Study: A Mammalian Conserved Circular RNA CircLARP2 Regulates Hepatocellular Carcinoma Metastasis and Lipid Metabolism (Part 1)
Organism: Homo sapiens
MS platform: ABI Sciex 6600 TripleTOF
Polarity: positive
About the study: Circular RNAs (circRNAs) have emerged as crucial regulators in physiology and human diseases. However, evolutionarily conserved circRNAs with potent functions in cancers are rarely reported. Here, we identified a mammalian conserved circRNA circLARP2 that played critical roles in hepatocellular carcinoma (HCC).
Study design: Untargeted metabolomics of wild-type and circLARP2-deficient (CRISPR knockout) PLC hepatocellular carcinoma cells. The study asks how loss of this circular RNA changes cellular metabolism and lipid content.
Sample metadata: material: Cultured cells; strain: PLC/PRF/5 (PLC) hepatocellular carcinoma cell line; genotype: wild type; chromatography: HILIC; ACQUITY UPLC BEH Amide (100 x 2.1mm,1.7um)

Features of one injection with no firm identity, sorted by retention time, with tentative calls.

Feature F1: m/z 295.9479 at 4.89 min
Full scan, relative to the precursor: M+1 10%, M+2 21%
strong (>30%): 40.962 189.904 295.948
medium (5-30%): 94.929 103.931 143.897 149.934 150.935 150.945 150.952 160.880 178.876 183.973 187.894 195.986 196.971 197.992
Likely inorganic or metal-containing ion.

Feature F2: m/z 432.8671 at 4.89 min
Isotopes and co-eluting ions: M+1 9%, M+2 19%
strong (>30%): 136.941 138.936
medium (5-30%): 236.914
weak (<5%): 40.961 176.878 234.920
Likely inorganic or metal-containing ion.

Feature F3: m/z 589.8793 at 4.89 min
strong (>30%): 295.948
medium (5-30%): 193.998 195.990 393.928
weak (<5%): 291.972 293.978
Likely inorganic or metal-containing ion.

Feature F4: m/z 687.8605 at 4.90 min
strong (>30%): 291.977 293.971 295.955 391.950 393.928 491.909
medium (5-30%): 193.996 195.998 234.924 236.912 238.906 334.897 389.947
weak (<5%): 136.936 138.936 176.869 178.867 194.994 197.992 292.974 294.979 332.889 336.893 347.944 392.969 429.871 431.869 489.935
Likely inorganic or metal-containing ion.

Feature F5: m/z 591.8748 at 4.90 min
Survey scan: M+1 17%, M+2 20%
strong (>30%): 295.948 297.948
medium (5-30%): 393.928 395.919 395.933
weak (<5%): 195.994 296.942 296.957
Likely inorganic or metal-containing ion.

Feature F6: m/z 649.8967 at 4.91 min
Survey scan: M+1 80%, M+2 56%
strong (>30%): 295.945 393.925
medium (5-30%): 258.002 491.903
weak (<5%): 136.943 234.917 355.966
Likely inorganic or metal-containing ion.

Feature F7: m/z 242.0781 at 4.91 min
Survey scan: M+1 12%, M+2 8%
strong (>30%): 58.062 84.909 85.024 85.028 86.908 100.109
Ion formula C9H17KNO4+; adduct and structure open. This ion alone may not settle the call. Some main peaks are unassigned, so the spectrum may be mixed.

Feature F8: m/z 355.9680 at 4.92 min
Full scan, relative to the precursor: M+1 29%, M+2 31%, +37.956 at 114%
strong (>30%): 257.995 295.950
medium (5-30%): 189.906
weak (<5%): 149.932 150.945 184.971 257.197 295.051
Likely inorganic or metal-containing ion. A better scan would help confirm this.

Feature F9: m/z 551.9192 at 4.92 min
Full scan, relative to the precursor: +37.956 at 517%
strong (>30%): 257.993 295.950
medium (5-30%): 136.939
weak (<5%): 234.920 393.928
Likely inorganic or metal-containing ion.

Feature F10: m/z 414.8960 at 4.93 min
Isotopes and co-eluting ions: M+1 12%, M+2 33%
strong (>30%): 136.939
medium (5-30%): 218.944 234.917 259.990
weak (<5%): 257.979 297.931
Likely inorganic or metal-containing ion.

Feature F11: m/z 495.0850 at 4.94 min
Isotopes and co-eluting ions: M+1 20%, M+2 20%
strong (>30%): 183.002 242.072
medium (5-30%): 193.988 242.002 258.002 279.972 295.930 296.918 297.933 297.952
Ranked ion formulas (unconfirmed): C12H25N4O13P2+, score 0.14. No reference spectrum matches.

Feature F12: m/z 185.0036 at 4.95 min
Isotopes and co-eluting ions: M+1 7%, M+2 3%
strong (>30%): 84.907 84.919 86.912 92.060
Likely inorganic or metal-containing ion.

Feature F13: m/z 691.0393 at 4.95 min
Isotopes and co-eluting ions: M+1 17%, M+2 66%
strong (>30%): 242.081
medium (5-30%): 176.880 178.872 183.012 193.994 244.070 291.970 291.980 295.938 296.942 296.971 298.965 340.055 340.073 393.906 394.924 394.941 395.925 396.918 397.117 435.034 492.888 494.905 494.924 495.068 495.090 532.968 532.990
Likely inorganic or metal-containing ion.

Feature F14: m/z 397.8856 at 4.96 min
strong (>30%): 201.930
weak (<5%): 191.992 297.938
Likely inorganic or metal-containing ion.

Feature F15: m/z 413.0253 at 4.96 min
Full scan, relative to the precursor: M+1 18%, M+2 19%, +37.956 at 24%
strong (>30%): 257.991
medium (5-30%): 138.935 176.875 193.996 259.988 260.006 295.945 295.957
Ranked ion formulas (unconfirmed): C10H15N4O10P2+, score 0.52. The first would be C10H14N4O10P2 as [M+H]+. Under C10H15N4O10P2+: fragments: 295.945 C5H4N3O8P2+, 259.988 C8H8NO5P2+, 138.935 CHO4P2+. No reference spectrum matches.
